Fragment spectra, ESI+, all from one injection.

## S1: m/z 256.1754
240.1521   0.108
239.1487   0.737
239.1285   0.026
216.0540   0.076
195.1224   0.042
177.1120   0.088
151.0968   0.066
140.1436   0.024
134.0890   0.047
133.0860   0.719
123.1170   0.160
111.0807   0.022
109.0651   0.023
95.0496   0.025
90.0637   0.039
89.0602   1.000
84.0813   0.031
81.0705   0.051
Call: Likely pentaethylene glycol, OCCOCCOCCOCCOCCO (C10H22O6, [M+NH4]+). Class: Organooxygen compounds. Eluted at 64 s.
Structure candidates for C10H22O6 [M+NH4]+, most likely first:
  pentaethylene glycol, OCCOCCOCCOCCOCCO: 89%
  not listed: 11%
Assigned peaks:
  239.1487 = C10H23O6+
  195.1224 = C8H19O5+ (piece *OCCOCCOCCOCCO)
  177.1120 = C8H17O4+ (piece *CCOCCOCCOCCO)
  151.0968 = C6H15O4+ (piece *OCCOCCOCCO)
  133.0860 = C6H13O3+ (piece *CCOCCOCCO)
  123.1170 = C9H15+
  89.0602 = C4H9O2+ (piece *CCOCCO)
  81.0705 = C6H9+

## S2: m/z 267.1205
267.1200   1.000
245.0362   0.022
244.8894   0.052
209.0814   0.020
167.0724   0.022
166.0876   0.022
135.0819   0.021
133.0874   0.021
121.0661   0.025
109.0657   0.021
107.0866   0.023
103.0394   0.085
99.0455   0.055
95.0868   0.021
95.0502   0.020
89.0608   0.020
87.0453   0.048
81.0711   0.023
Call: Ion formula probably C12H20NaO5+. This spectrum alone may not be enough to confirm it. Eluted at 64 s.

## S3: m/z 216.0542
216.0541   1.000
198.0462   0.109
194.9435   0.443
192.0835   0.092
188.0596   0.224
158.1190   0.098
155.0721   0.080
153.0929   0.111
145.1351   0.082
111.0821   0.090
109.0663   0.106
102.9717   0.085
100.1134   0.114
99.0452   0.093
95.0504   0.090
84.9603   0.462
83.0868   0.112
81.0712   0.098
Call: Precursor loses CO to 188.0596. Eluted at 67 s.

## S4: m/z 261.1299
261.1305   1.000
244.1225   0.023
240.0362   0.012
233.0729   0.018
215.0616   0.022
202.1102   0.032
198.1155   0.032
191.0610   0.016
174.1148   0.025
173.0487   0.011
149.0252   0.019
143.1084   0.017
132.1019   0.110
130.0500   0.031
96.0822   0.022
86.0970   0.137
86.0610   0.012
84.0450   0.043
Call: Unknown. Eluted at 68 s.

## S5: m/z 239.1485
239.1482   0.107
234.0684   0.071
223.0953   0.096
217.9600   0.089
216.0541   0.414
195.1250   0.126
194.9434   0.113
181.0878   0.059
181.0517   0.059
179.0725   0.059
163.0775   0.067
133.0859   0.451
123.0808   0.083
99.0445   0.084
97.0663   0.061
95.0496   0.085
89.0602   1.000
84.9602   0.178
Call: Ion formula probably C10H23O6+. Possibly formed in the source. Eluted at 68 s.
Assigned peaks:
  239.1482 = precursor
  133.0859 = C6H13O3+
  123.0808 = C8H11O+
  99.0445 = C5H7O2+
  95.0496 = C6H7O+
  89.0602 = C4H9O2+

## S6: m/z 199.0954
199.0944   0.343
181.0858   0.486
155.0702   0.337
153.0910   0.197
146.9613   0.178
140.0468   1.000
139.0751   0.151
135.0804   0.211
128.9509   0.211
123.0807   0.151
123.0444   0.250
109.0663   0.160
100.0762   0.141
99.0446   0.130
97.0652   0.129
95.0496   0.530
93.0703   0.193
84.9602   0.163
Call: Ion C10H15O4+, likely [M+H]+ of C10H14O4; structure open. A better scan would help confirm this. Eluted at 68 s.
Assigned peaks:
  199.0944 = precursor
  181.0858 = C10H13O3+
  155.0702 = C8H11O3+
  153.0910 = C9H13O2+
  140.0468 = C7H8O3+•
  139.0751 = C8H11O2+
  135.0804 = C9H11O+
  123.0807 = C8H11O+
  123.0444 = C7H7O2+
  99.0446 = C5H7O2+
  97.0652 = C6H9O+
  95.0496 = C6H7O+
  93.0703 = C7H9+

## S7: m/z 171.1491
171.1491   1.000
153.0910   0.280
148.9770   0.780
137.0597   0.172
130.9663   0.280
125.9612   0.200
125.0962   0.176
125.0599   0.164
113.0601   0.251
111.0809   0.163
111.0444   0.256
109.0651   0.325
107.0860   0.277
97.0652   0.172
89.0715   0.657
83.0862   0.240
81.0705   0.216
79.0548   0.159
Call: Ion formula probably C9H19N2O+. Some main peaks are unassigned, so the spectrum may be mixed. Eluted at 69 s.

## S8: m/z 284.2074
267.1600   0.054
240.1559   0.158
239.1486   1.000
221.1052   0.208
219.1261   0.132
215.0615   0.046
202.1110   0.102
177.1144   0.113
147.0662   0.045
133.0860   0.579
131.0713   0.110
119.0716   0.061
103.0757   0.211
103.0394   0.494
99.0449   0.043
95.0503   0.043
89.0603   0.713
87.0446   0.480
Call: Ion C12H30NO6+, likely [M+NH4]+ of C12H26O6; structure open. Eluted at 70 s.
Assigned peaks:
  239.1486 = C10H23O6+
  147.0662 = C6H11O4+
  133.0860 = C6H13O3+
  131.0713 = C6H11O3+
  103.0757 = C5H11O2+
  103.0394 = C4H7O3+
  99.0449 = C5H7O2+
  89.0603 = C4H9O2+
  87.0446 = C4H7O2+

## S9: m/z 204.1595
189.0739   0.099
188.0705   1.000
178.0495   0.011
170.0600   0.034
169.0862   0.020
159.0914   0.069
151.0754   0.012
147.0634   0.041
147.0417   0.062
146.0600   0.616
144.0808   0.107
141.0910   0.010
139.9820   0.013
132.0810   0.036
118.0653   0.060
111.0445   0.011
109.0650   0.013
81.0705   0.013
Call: Ion formula probably C10H22NO3+. This spectrum alone may not be enough to confirm it. Some main peaks are unassigned, so the spectrum may be mixed. Eluted at 70 s.

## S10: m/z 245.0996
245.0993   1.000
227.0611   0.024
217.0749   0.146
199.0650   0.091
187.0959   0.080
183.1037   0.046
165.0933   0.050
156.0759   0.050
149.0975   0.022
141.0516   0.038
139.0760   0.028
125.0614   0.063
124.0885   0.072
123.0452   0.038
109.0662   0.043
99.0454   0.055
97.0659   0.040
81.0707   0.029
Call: The ion is C9H18NaO6+. This ion alone may not settle the call. Eluted at 73 s.

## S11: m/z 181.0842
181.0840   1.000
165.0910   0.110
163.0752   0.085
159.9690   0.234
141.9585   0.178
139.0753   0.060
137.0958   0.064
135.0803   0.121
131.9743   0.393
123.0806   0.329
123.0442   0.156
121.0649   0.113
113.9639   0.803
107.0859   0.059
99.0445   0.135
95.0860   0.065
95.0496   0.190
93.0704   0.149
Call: Ion formula probably C8H14NaO3+. This ion alone may not settle the call. Eluted at 74 s.

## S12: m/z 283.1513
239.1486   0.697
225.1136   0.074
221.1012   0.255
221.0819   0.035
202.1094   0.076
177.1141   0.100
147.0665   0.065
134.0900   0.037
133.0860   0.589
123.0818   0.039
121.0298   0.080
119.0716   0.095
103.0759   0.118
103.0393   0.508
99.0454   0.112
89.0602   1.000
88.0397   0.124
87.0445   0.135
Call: Small ions: 147.0665 C7H7N4+, 133.0860 C6H13O3+, 103.0759 C5H11O2+, 103.0393 C4H7O3+, 89.0602 C4H9O2+, 88.0397 C3H6NO2+, 87.0445 C4H7O2+. Possible markers: 133.0860 (polyethylene glycol unit), 89.0602 (polyethylene glycol unit). Eluted at 75 s.

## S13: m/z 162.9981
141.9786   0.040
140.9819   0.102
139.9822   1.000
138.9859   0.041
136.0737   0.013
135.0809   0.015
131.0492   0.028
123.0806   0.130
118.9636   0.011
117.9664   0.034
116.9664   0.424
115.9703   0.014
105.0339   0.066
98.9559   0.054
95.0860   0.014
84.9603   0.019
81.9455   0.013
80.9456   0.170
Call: Reads as inorganic or metal-containing ion. Eluted at 76 s.

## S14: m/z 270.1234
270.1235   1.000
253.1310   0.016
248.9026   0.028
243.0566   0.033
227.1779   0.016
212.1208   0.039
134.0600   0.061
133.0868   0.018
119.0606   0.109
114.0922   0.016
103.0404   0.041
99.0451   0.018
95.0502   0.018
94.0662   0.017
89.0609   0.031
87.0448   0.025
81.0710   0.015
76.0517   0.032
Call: Ion formula probably C15H16N3O2+. Eluted at 76 s.

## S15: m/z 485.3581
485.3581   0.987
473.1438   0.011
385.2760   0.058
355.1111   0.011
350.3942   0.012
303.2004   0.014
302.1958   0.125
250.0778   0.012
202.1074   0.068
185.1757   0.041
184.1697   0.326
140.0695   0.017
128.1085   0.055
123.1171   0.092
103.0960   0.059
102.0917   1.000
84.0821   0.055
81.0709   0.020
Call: Likely CC1(C)CC(OC(=O)CCC(=O)OC2CC(C)(C)N(CCO)C(C)(C)C2)CC(C)(C)N1CCO (C26H48N2O6, [M+H]+). Class: Piperidines. Eluted at 77 s.
Structure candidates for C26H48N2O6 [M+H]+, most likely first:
  CC1(C)CC(OC(=O)CCC(=O)OC2CC(C)(C)N(CCO)C(C)(C)C2)CC(C)(C)N1CCO: 71%
  CCON1C(C)(C)CC(OC(=O)CCC(=O)OC2CC(C)(C)N(OCC)C(C)(C)C2)CC1(C)C: 4%
  not listed: 25%
Assigned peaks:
  485.3581 = precursor
  302.1958 = C15H28NO5+ (piece *OC(=O)CCC(=O)OC1CC(C)(C)N(CCO)C(C)(C)C1)
  202.1074 = C9H16NO4+
  184.1697 = C11H22NO+ (piece *C1CC(C)(C)N(CCO)C(C)(C)C1)
  123.1171 = C9H15+
  102.0917 = C5H12NO+

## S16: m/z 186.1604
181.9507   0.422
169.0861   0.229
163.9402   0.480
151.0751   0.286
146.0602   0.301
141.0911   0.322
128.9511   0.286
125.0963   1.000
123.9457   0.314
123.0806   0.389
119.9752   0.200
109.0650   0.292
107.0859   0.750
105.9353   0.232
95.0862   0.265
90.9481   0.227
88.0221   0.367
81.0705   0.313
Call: Small ions: 125.0963 C8H13O+, 95.0862 C7H11+, 81.0705 C6H9+. Eluted at 78 s.

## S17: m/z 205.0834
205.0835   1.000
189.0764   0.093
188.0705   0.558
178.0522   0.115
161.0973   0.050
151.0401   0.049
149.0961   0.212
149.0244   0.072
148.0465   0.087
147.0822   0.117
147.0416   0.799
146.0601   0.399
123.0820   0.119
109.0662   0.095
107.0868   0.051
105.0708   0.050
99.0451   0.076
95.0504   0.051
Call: The ion is C10H14NaO3+. This ion alone may not settle the call. Eluted at 78 s.

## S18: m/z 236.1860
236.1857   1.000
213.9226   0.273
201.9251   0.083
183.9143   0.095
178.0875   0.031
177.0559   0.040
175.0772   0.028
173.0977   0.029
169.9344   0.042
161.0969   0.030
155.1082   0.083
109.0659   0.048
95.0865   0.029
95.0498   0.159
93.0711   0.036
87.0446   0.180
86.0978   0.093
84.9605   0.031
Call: Ion formula probably C11H26NO4+. A better scan would help confirm this. Eluted at 78 s.

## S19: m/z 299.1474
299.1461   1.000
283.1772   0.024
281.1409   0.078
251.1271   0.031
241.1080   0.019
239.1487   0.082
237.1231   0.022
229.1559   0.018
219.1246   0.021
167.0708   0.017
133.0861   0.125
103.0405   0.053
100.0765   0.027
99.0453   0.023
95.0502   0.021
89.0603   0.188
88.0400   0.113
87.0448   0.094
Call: Ion formula probably C13H24NaO6+. A better scan would help confirm this. Eluted at 80 s.
Assigned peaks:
  299.1461 = precursor
  239.1487 = C10H23O6+
  133.0861 = C6H13O3+
  95.0502 = C6H7O+
  89.0603 = C4H9O2+
  87.0448 = C4H7O2+

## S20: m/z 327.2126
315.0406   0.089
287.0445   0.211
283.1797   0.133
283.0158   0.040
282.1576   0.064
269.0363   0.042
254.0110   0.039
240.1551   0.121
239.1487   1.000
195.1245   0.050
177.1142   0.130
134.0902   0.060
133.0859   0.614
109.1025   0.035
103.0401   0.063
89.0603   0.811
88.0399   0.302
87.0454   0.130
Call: Ion C13H31N2O7+, likely [M+NH4]+ of C13H27NO7; structure open. Eluted at 81 s.
Assigned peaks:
  239.1487 = C10H23O6+
  177.1142 = C11H15NO+•
  133.0859 = C6H13O3+
  89.0603 = C4H9O2+
  88.0399 = C3H6NO2+

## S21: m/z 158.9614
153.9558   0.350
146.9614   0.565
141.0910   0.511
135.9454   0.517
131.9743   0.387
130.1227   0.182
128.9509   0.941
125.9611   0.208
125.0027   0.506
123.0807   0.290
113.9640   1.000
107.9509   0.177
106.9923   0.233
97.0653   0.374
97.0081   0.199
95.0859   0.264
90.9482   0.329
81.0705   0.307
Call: Reads as inorganic or metal-containing ion. Eluted at 81 s.

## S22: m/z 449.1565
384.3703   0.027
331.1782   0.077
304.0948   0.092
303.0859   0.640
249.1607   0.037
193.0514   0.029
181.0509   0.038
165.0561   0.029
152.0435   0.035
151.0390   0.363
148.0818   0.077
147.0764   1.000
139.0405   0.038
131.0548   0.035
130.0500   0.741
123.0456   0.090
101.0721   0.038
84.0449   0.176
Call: Ion C21H25N2O9+, likely [M+H]+ of C21H24N2O9; structure open. Eluted at 81 s.
Structure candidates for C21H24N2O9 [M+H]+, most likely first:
  NC(=O)CCC(NCc1c(O)cc(O)c2c1OC(c1ccc(O)c(O)c1)C(O)C2)C(=O)O (in silico): 15%
  not listed: 85%
Assigned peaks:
  303.0859 = C16H15O6+
  151.0390 = C8H7O3+
  147.0764 = C5H11N2O3+
  130.0500 = C5H8NO3+
  84.0449 = C4H6NO+

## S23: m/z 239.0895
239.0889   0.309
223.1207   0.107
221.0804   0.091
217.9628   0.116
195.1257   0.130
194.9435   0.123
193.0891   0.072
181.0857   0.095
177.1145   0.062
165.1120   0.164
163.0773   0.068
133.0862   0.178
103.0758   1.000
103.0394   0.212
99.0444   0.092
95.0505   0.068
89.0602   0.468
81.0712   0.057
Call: Ion C10H16NaO5+, likely [M+Na]+ of C10H16O5; structure open. A better scan would help confirm this. Eluted at 82 s.
Assigned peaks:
  239.0889 = precursor
  181.0857 = C10H13O3+
  133.0862 = C6H13O3+
  103.0758 = C5H11O2+
  103.0394 = C4H7O3+
  99.0444 = C5H7O2+
  89.0602 = C4H9O2+

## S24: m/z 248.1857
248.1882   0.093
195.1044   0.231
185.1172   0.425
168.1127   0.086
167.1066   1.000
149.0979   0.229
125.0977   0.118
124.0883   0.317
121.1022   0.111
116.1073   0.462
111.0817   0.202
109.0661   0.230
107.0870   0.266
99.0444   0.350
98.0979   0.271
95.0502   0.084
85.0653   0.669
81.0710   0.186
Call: Ion formula probably C12H26NO4+. Eluted at 82 s.
Assigned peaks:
  248.1882 = precursor
  185.1172 = C10H17O3+
  167.1066 = C10H15O2+
  121.1022 = C9H13+
  99.0444 = C5H7O2+
  85.0653 = C5H9O+

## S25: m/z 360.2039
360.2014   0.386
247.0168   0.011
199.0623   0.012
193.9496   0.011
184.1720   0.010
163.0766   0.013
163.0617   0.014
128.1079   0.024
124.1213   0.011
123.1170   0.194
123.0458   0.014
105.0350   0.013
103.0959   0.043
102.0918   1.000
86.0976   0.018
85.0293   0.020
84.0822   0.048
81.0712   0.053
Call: Small ions: 123.1170 C9H15+, 102.0918 C5H12NO+. Eluted at 83 s.

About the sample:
Source given for the study: environmental samples
MS platform: Q Exactive
Preparation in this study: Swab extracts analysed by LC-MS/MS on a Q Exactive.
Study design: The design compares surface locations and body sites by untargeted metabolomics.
Sample: area: Driver; material: car surface swab
Data set: MS Human habitat Group 3
Keywords: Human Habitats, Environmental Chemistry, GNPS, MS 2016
